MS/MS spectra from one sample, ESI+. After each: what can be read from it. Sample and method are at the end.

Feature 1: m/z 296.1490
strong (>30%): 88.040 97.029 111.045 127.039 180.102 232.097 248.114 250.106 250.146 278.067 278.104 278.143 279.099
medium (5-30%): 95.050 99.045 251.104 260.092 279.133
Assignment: Ion formula probably C15H22NO5+. (p = 0.83). RT = 1.1 min.
Peak formulas, by exact mass: m/z 88.040 C3H6NO2+ | m/z 95.050 C6H7O+ | m/z 97.029 C5H5O2+ | m/z 99.045 C5H7O2+ | m/z 111.045 C6H7O2+ | m/z 127.039 C6H7O3+ | m/z 180.102 C10H14NO2+ | m/z 232.097 C13H14NO3+ (C2H8O2 lost) | m/z 250.146 C14H20NO3+ (CH2O2 lost)

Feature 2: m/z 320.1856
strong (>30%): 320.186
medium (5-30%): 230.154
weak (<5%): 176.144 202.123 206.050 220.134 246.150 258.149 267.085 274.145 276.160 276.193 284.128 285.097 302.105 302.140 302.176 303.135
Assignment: Ion formula probably C18H26NO4+. (p = 0.85). RT = 0.7 min.
Peak formulas, by exact mass: m/z 176.144 C12H18N+ | m/z 202.123 C13H16NO+ | m/z 220.134 C13H18NO2+ | m/z 230.154 C15H20NO+ (C3H6O3 lost) | m/z 246.150 C15H20NO2+ (C3H6O2 lost) | m/z 258.149 C16H20NO2+ (C2H6O2 lost) | m/z 274.145 C16H20NO3+ (C2H6O lost) | m/z 276.160 C16H22NO3+ (C2H4O lost) | m/z 302.176 C18H24NO3+ (H2O lost) | m/z 320.186 C18H26NO4+ precursor

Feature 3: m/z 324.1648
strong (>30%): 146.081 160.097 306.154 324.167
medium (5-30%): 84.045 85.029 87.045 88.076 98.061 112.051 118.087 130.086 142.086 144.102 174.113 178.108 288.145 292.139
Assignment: Likely formula C13H25NO8 ([M+H]+, ion C13H26NO8+). (p = 0.86). RT = 0.8 min.
Peak formulas, by exact mass: m/z 84.045 C4H6NO+ | m/z 85.029 C4H5O2+ | m/z 87.045 C4H7O2+ | m/z 88.076 C4H10NO+ | m/z 98.061 C5H8NO+ | m/z 118.087 C5H12NO2+ | m/z 130.086 C6H12NO2+ | m/z 142.086 C7H12NO2+ | m/z 144.102 C7H14NO2+ | m/z 146.081 C6H12NO3+ | m/z 160.097 C7H14NO3+ | m/z 174.113 C8H16NO3+ | m/z 178.108 C7H16NO4+ | m/z 288.145 C13H22NO6+ (2 H2O lost) | m/z 324.167 C13H26NO8+ precursor

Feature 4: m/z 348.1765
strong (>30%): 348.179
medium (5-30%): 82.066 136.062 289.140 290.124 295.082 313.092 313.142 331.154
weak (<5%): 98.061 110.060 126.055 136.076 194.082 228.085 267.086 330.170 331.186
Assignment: Ion formula probably C14H26N3O7+. A better scan would help confirm this. RT = 0.8 min

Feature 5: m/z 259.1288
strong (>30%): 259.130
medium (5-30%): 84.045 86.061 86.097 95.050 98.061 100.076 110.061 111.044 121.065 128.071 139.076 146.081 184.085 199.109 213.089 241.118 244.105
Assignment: Ion formula C11H19N2O5+; adduct and structure open. (p = 0.99). RT = 0.9 min.
Peak formulas, by exact mass: m/z 84.045 C4H6NO+ | m/z 86.061 C4H8NO+ | m/z 86.097 C5H12N+ | m/z 95.050 C6H7O+ | m/z 98.061 C5H8NO+ | m/z 100.076 C5H10NO+ | m/z 110.061 C6H8NO+ | m/z 111.044 C6H7O2+ | m/z 121.065 C8H9O+ | m/z 128.071 C6H10NO2+ | m/z 139.076 C8H11O2+ | m/z 146.081 C6H12NO3+ | m/z 184.085 C8H12N2O3+• | m/z 199.109 C9H15N2O3+ (C2H4O2 lost) | m/z 259.130 C11H19N2O5+ precursor

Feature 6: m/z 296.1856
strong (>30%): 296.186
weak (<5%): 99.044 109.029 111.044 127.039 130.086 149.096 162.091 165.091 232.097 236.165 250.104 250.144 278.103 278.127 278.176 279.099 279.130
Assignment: Ion formula probably C16H26NO4+. (p = 0.72). RT = 0.7 min.
Peak formulas, by exact mass: m/z 99.044 C5H7O2+ | m/z 109.029 C6H5O2+ | m/z 111.044 C6H7O2+ | m/z 127.039 C6H7O3+ | m/z 130.086 C6H12NO2+ | m/z 149.096 C10H13O+ | m/z 165.091 C10H13O2+ | m/z 236.165 C14H22NO2+ (C2H4O2 lost) | m/z 250.144 C14H20NO3+ (C2H6O lost) | m/z 278.176 C16H24NO3+ (H2O lost) | m/z 296.186 C16H26NO4+ precursor

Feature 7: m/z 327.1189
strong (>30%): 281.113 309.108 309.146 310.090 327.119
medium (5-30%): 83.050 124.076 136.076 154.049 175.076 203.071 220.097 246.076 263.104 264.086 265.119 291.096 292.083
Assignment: Ion formula C14H19N2O7+; adduct and structure open. (p = 0.95). RT = 1.0 min.
Peak formulas, by exact mass: m/z 83.050 C5H7O+ | m/z 124.076 C7H10NO+ | m/z 136.076 C8H10NO+ | m/z 175.076 C11H11O2+ | m/z 203.071 C12H11O3+ | m/z 220.097 C12H14NO3+ | m/z 246.076 C13H12NO4+ (CH7NO3 lost) | m/z 263.104 C13H15N2O4+ (CH2O2 + H2O lost) | m/z 265.119 C13H17N2O4+ (CH2O3 lost) | m/z 281.113 C13H17N2O5+ (CH2O2 lost) | m/z 292.083 C14H14NO6+ (H2O + NH3 lost) | m/z 327.119 C14H19N2O7+ precursor

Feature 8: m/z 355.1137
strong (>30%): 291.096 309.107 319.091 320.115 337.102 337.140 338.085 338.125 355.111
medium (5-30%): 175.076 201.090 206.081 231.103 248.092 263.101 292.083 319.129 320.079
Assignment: Ion formula probably C15H19N2O8+. A better scan would help confirm this. RT = 1.1 min

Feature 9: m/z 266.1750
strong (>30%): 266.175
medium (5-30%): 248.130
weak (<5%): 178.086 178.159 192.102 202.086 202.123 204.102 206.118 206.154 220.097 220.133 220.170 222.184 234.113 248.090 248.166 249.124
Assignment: Ion formula probably C15H24NO3+. RT = 0.7 min

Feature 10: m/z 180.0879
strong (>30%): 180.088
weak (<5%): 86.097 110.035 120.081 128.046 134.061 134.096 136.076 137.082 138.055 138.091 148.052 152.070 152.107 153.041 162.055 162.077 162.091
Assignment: Likely formula C7H9N5O ([M+H]+, ion C7H10N5O+). (p = 0.82). RT = 1.1 min.
Candidates for C7H9N5O [M+H]+, with the chance of each: CN(C)c1nc2nc[nH]c2c(=O)[nH]1 0.42 | something else 0.58
Peak formulas, by exact mass: m/z 110.035 C4H4N3O+ (C3H6N2 lost) | m/z 136.076 C6H8N4+• | m/z 137.082 C6H9N4+ (HNCO lost) | m/z 138.055 C5H6N4O+• | m/z 138.091 C6H10N4+• | m/z 152.070 C6H8N4O+• | m/z 162.055 C7H6N4O+• | m/z 162.077 C7H8N5+ (H2O lost) | m/z 180.088 C7H10N5O+ precursor

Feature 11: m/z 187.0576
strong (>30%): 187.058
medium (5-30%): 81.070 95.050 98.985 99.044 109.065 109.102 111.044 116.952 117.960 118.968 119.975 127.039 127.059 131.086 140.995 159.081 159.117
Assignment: Likely formula C6H12O5 ([M+Na]+, ion C6H12NaO5+). RT = 0.8 min

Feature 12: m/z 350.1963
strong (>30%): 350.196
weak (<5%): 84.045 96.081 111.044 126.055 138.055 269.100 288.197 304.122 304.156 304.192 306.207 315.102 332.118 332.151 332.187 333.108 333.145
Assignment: Ion formula probably C19H28NO5+. A better scan would help confirm this. (p = 0.88). RT = 0.7 min.
Candidates for C19H27NO5 [M+H]+, with the chance of each: COc1cc2c(cc1OC)C1CC(O)C(CC(C)C(=O)O)CN1CC2 0.12 | something else 0.88
Peak formulas, by exact mass: m/z 84.045 C4H6NO+ | m/z 96.081 C6H10N+ | m/z 111.044 C6H7O2+ | m/z 126.055 C6H8NO2+ | m/z 138.055 C7H8NO2+ | m/z 288.197 C18H26NO2+ (CH2O3 lost) | m/z 304.156 C17H22NO4+ (C2H6O lost) | m/z 304.192 C18H26NO3+ (CH2O2 lost) | m/z 306.207 C18H28NO3+ (CO2 lost) | m/z 332.187 C19H26NO4+ (H2O lost) | m/z 350.196 C19H28NO5+ precursor

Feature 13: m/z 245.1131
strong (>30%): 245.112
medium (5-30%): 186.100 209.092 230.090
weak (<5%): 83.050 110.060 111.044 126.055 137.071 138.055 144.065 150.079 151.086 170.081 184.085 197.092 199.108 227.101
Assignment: Mass differences fit 2 H2O to 209.092. Fragments with one fitting formula: 110.060 C6H8NO+. Formula: undetermined. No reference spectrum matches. RT = 0.7 min

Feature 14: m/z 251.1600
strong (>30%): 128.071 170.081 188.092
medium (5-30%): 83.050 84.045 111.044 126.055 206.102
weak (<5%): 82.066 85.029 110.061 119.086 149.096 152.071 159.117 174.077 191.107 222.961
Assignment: Likely formula C10H19NO5 ([M+NH4]+, ion C10H23N2O5+). (p = 0.79). RT = 0.8 min.
Peak formulas, by exact mass: m/z 83.050 C5H7O+ | m/z 84.045 C4H6NO+ | m/z 85.029 C4H5O2+ | m/z 110.061 C6H8NO+ | m/z 111.044 C6H7O2+ | m/z 126.055 C6H8NO2+ | m/z 128.071 C6H10NO2+ | m/z 152.071 C8H10NO2+ (C2H13NO3 lost) | m/z 170.081 C8H12NO3+ (C2H11NO2 lost) | m/z 188.092 C8H14NO4+ (C2H9NO lost)

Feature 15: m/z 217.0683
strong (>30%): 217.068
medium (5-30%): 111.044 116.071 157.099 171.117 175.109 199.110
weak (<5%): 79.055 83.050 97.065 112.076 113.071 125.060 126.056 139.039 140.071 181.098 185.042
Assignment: Ion formula probably C7H14NaO6+. A better scan would help confirm this. RT = 0.7 min

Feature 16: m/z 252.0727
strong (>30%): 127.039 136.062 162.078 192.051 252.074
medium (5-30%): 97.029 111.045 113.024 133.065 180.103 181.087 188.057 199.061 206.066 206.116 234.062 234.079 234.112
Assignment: [M+H]+ of C9H9N5O4; best candidate, uncertain: 2-(9H-purin-6-ylamino)butanedioic acid, O=C(O)CC(Nc1ncnc2[nH]cnc12)C(=O)O. Likely class: Carboxylic acids and derivatives. (p = 0.69). RT = 0.9 min.
Candidates for C9H9N5O4 [M+H]+, with the chance of each: 2-(9H-purin-6-ylamino)butanedioic acid, O=C(O)CC(Nc1ncnc2[nH]cnc12)C(=O)O 0.69 | something else 0.31
Peak formulas, by exact mass: m/z 97.029 C5H5O2+ | m/z 111.045 C6H7O2+ | m/z 113.024 C5H5O3+ | m/z 127.039 C6H7O3+ | m/z 162.078 C7H8N5+ (C2H2O4 lost) | m/z 188.057 C8H6N5O+ (CH2O2 + H2O lost) | m/z 192.051 C7H6N5O2+ (C2H4O2 lost) | m/z 234.062 C9H8N5O3+ (H2O lost) | m/z 252.074 C9H10N5O4+ precursor

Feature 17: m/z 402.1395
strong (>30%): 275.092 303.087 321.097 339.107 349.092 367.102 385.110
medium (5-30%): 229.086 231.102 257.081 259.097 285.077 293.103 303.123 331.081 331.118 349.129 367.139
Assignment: Likely formula C17H20O10 ([M+NH4]+, ion C17H24NO10+). (p = 0.98). RT = 0.7 min.
Peak formulas, by exact mass: m/z 229.086 C14H13O3+ | m/z 231.102 C14H15O3+ | m/z 257.081 C15H13O4+ | m/z 259.097 C15H15O4+ | m/z 275.092 C15H15O5+ | m/z 285.077 C16H13O5+ | m/z 293.103 C15H17O6+ | m/z 303.087 C16H15O6+ (CH9NO4 lost) | m/z 321.097 C16H17O7+ (CH7NO3 lost) | m/z 331.081 C17H15O7+ (H9NO3 lost) | m/z 349.092 C17H17O8+ (2 H2O + NH3 lost)

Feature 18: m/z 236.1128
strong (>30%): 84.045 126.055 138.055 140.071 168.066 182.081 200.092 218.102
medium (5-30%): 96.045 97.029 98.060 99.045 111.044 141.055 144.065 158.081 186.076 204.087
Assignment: Likely Methyl 2-acetamido-2-deoxy-glucopyranoside, COC1OC(CO)C(O)C(O)C1NC(C)=O or a close isomer (C9H17NO6, [M+H]+). Likely class: Organooxygen compounds. (p = 0.75). RT = 0.8 min.
Peak formulas, by exact mass: m/z 84.045 C4H6NO+ | m/z 96.045 C5H6NO+ | m/z 97.029 C5H5O2+ | m/z 98.060 C5H8NO+ | m/z 99.045 C5H7O2+ | m/z 111.044 C6H7O2+ | m/z 126.055 C6H8NO2+ | m/z 138.055 C7H8NO2+ (C2H10O4 lost) | m/z 140.071 C7H10NO2+ (C2H8O4 lost) | m/z 141.055 C7H9O3+ (C2H9NO3 lost) | m/z 144.065 C6H10NO3+ (C3H8O3 lost) | m/z 158.081 C7H12NO3+ (C2H6O3 lost) | m/z 168.066 C8H10NO3+ (CH8O3 lost) | m/z 182.081 C9H12NO3+ (3 H2O lost) | m/z 186.076 C8H12NO4+ (CH6O2 lost) | m/z 200.092 C9H14NO4+ (2 H2O lost) | m/z 204.087 C8H14NO5+ (CH4O lost) | m/z 218.102 C9H16NO5+ (H2O lost)

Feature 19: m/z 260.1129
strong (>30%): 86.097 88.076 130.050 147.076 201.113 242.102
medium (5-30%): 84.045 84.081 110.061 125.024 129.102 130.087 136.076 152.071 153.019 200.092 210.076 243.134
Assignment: Ion formula probably C11H18NO6+. (p = 0.82). RT = 0.9 min.
Peak formulas, by exact mass: m/z 84.045 C4H6NO+ | m/z 84.081 C5H10N+ | m/z 86.097 C5H12N+ | m/z 88.076 C4H10NO+ | m/z 110.061 C6H8NO+ | m/z 125.024 C6H5O3+ | m/z 130.050 C5H8NO3+ | m/z 130.087 C6H12NO2+ | m/z 136.076 C8H10NO+ | m/z 152.071 C8H10NO2+ | m/z 200.092 C9H14NO4+ (C2H4O2 lost) | m/z 201.113 C10H17O4+ (CHNO2 lost) | m/z 210.076 C10H12NO4+ (CH6O2 lost)

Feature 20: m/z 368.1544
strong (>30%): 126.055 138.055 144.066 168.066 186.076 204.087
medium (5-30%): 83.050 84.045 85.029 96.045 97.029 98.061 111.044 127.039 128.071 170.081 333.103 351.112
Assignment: Tentatively CC(=O)NC1C(OC2OC(C)C(O)C(O)C2O)OC(CO)C(O)C1O or a related isomer (C14H25NO10, [M+H]+). (p = 0.50). RT = 0.8 min.
Peak formulas, by exact mass: m/z 83.050 C5H7O+ | m/z 84.045 C4H6NO+ | m/z 85.029 C4H5O2+ | m/z 96.045 C5H6NO+ | m/z 97.029 C5H5O2+ | m/z 98.061 C5H8NO+ | m/z 111.044 C6H7O2+ | m/z 126.055 C6H8NO2+ | m/z 127.039 C6H7O3+ | m/z 128.071 C6H10NO2+ | m/z 138.055 C7H8NO2+ | m/z 144.066 C6H10NO3+ | m/z 168.066 C8H10NO3+ | m/z 170.081 C8H12NO3+ | m/z 186.076 C8H12NO4+ | m/z 204.087 C8H14NO5+

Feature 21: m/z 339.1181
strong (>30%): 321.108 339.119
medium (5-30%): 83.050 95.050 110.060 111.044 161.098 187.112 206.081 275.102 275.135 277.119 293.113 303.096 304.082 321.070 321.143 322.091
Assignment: Likely formula C15H18N2O7 ([M+H]+, ion C15H19N2O7+). (p = 0.84). RT = 1.0 min.
Peak formulas, by exact mass: m/z 83.050 C5H7O+ | m/z 95.050 C6H7O+ | m/z 110.060 C6H8NO+ | m/z 111.044 C6H7O2+ | m/z 187.112 C13H15O+ | m/z 206.081 C11H12NO3+ | m/z 275.102 C11H17NO7+• | m/z 277.119 C14H17N2O4+ (CH2O3 lost) | m/z 304.082 C15H14NO6+ (H2O + NH3 lost) | m/z 321.108 C15H17N2O6+ (H2O lost) | m/z 339.119 C15H19N2O7+ precursor

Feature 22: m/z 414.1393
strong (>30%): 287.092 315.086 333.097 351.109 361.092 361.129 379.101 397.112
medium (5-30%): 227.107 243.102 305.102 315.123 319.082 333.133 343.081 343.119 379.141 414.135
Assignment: Likely formula C18H20O10 ([M+NH4]+, ion C18H24NO10+). (p = 0.87). RT = 0.7 min.
Peak formulas, by exact mass: m/z 227.107 C15H15O2+ | m/z 243.102 C15H15O3+ | m/z 287.092 C16H15O5+ | m/z 305.102 C16H17O6+ | m/z 315.086 C17H15O6+ (CH9NO4 lost) | m/z 319.082 C16H15O7+ (C2H9NO3 lost) | m/z 333.097 C17H17O7+ (CH7NO3 lost) | m/z 343.081 C18H15O7+ (H9NO3 lost) | m/z 351.109 C17H19O8+ (CH5NO2 lost) | m/z 361.092 C18H17O8+ (2 H2O + NH3 lost)

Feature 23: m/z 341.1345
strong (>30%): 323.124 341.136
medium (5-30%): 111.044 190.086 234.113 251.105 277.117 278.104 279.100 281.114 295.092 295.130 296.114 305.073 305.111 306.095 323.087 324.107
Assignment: Likely formula C15H20N2O7 ([M+H]+, ion C15H21N2O7+). Likely class: Carboxylic acids and derivatives. (p = 0.86). RT = 1.0 min.
Peak formulas, by exact mass: m/z 111.044 C6H7O2+ | m/z 190.086 C11H12NO2+ | m/z 234.113 C13H16NO3+ | m/z 278.104 C14H16NO5+ (CH5NO2 lost) | m/z 281.114 C13H17N2O5+ (C2H4O2 lost) | m/z 295.130 C14H19N2O5+ (CH2O2 lost) | m/z 296.114 C14H18NO6+ (CH3NO lost) | m/z 323.124 C15H19N2O6+ (H2O lost) | m/z 341.136 C15H21N2O7+ precursor

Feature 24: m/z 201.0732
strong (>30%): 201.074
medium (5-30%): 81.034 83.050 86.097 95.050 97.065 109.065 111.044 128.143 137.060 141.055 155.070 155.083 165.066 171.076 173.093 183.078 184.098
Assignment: Fragments with one fitting formula: 171.076 C7H11N2O3+. Formula: undetermined. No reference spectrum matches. RT = 0.9 min

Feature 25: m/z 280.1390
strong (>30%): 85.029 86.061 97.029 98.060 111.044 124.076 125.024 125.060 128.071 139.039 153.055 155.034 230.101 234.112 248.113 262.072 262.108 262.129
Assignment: Ion formula probably C11H22NO7+. (p = 0.83). RT = 0.9 min.
Candidates, with the chance of each: COC1OC(C)C(NC(=O)C(O)CCO)C(O)C1O as [M+H]+ 0.38 | COC1C(O)OC(C)C(NC(=O)C(O)CCO)C1O as [M+H]+ 0.05 | COC(=O)C=CCC1OC(CO)C(O)C(O)C1O as [M+NH4]+ 0.04 | something else 0.53
Peak formulas, by exact mass: m/z 85.029 C4H5O2+ | m/z 86.061 C4H8NO+ | m/z 97.029 C5H5O2+ | m/z 98.060 C5H8NO+ | m/z 111.044 C6H7O2+ | m/z 124.076 C7H10NO+ | m/z 125.024 C6H5O3+ | m/z 125.060 C7H9O2+ | m/z 128.071 C6H10NO2+ | m/z 139.039 C7H7O3+ | m/z 153.055 C8H9O3+ | m/z 248.113 C10H18NO6+ (CH4O lost) | m/z 262.129 C11H20NO6+ (H2O lost)

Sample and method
Source given for the study: environmental samples
Instrument: Q Exactive
Preparation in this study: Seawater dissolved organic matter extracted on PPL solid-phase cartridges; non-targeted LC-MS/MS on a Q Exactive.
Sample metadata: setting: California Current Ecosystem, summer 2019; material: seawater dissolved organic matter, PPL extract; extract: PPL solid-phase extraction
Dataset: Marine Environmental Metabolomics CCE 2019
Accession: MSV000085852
